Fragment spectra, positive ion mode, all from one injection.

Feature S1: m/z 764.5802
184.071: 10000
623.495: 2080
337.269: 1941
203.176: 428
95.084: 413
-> Tentative composition C41H83NO9P+. A better scan would help confirm this. RT 3101 s.

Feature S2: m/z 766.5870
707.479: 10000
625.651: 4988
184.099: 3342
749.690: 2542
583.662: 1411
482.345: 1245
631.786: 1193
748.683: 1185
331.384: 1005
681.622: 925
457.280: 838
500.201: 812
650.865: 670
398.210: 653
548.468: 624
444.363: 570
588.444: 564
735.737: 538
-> Tentative composition C41H83NO9P+. What was isolated is the M+2 isotope of that ion. RT 3111 s.

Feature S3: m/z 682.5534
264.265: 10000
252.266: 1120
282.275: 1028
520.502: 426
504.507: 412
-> Likely inorganic or metal-containing ion. A better scan would help confirm this. RT 3152 s.

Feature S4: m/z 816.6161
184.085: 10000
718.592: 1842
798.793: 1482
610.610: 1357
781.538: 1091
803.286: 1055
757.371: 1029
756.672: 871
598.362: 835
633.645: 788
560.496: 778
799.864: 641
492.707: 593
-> Tentative composition C45H87NO9P+. A better scan would help confirm this. RT 3176 s.
Fragment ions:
m/z 610.610 C39H80NO3+
m/z 718.592 C44H81NO4P+

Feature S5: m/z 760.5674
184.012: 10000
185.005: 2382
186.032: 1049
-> Tentative composition C42H81NO8P+. What was isolated is the M+2 isotope of that ion. RT 3196 s.

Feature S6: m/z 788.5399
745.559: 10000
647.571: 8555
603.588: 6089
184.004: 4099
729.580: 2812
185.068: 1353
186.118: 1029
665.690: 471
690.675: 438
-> Tentative composition C42H79NO10P+. A better scan would help confirm this. RT 3256 s.

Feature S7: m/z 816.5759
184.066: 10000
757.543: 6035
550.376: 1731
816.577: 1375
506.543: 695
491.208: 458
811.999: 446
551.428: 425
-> Tentatively the lipid PC 36:3;O2 (C44H82NO10P, [M+H]+). A better scan would help confirm this. RT 3300 s.
Fragment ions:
m/z 550.376 C31H52NO7+
m/z 551.428 C33H59O6+
m/z 816.577 C44H83NO10P+ precursor

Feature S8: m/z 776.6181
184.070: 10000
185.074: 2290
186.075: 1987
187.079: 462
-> Tentative composition C43H87NO8P+. A better scan would help confirm this. RT 3301 s.

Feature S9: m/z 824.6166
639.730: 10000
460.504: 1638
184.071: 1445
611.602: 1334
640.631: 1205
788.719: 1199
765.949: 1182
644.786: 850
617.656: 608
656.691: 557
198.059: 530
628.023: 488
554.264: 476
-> Tentative composition C47H87NO8P+. Much of the strong signal is not assigned to this ion. RT 3305 s.

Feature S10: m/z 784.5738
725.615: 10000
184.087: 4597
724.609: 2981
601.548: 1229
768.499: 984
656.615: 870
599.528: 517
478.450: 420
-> Tentative composition C42H82NNaO8P+. What was isolated is the M+2 isotope of that ion. RT 3346 s.

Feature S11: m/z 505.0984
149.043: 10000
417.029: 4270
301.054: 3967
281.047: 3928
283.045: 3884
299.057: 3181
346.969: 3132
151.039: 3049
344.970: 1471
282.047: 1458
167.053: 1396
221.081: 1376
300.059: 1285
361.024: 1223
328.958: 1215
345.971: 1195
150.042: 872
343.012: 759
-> Likely siloxane background ion. RT 3346 s.

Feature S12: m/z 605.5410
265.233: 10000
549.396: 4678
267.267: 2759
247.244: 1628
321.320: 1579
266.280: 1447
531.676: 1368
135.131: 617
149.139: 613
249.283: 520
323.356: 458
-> Tentative composition C39H71O4+. What was isolated is the M+2 isotope of that ion. RT 3393 s.

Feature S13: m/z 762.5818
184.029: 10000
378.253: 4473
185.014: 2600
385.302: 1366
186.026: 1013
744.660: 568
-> Tentative composition C42H83NO8P+. What was isolated is the M+2 isotope of that ion. RT 3399 s.

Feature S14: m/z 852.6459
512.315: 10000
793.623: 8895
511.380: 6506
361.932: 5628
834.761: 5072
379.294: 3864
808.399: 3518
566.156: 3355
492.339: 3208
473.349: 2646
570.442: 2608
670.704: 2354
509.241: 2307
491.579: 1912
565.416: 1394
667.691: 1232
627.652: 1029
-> Tentative composition C49H91NO8P+. A better scan would help confirm this. RT 3416 s.

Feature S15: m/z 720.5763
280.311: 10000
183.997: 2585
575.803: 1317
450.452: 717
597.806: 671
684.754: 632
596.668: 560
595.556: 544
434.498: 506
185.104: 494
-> Tentative composition C43H78NO7+. A better scan would help confirm this. RT 3435 s.

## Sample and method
Species: Homo sapiens
Acquired on: LTQ Orbitrap Velos
Treatment: pandemic H1N1 influenza virus (Cal04)
Extract: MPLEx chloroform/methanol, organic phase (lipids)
Strain: Calu-3
Material: cultured lung cells, lipid extract
Method: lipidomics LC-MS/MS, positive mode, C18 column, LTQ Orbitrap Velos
Time: 7 h
Project: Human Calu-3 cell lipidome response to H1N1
